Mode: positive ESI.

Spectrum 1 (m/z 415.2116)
119.0852 100 C9H11+
120.0885 53
199.2366 9
188.0933 7
68.0473 6
202.0777 2
Which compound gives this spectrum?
Ion formula probably C24H31O6+. (p = 0.74). RT 1.8 min.
Chance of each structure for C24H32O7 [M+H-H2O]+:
- 30% Schizandrin, COc1cc2c(c(OC)c1OC)-c1c(cc(OC)c(OC)c1OC)CC(C)(O)C(C)C2
- 70% not listed

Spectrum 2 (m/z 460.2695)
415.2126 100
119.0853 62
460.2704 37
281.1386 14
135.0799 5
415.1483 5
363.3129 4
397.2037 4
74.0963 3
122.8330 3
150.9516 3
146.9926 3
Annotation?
Ion formula probably C26H38NO6+. RT 1.8 min.

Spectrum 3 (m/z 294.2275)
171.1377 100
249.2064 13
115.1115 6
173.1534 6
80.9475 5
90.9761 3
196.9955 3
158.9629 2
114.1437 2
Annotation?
Ion C14H32NO5+, likely [M+NH4]+ of C14H28O5; structure open. Some main peaks are unassigned, so the spectrum may be mixed. RT 1.8 min.

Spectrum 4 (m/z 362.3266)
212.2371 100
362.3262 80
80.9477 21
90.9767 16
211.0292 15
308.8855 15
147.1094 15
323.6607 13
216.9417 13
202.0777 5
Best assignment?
Ion formula probably C20H44NO4+. RT 1.8 min.

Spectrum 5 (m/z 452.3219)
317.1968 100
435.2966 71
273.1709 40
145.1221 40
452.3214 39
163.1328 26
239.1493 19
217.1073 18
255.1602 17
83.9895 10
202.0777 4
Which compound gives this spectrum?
Ion formula probably C22H46NO8+. RT 1.8 min.

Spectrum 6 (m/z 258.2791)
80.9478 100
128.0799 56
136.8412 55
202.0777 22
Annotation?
Ion formula probably C16H36NO+. Some main peaks are unassigned, so the spectrum may be mixed. RT 1.9 min.

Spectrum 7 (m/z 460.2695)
415.2117 100 C24H31O6+ (C2H7N lost)
119.0850 74 C9H11+
460.2705 32 C26H38NO6+ (precursor)
135.0799 19 C9H11O+
74.0961 19 C4H12N+
281.1404 18 C18H19NO2+•
363.3090 12
443.3004 11
278.2132 9
431.7765 9
385.8918 9
127.1142 9
202.0777 3
Which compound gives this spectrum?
Ion formula probably C26H38NO6+. (p = 0.59). RT 1.9 min.

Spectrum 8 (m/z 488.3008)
74.0961 100 C4H12N+
80.9476 25
209.0973 14
202.0777 5
What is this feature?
Ion formula probably C28H42NO6+. (p = 0.62). RT 1.9 min.

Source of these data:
Mass spectrometer: Orbitrap ID-X
Study design: Lipidomics of the yeast Komagataella phaffii by reverse-phase LC-MS/MS and MSn on an Orbitrap ID-X. The data set serves lipid annotation using MS3 fragmentation; no experimental groups are compared.
Run details: method: reverse phase, positive mode, MS/MS without DDA, Orbitrap ID-X; run type: pooled QC
Data set: Komagataella phaffii lipids RP IDX
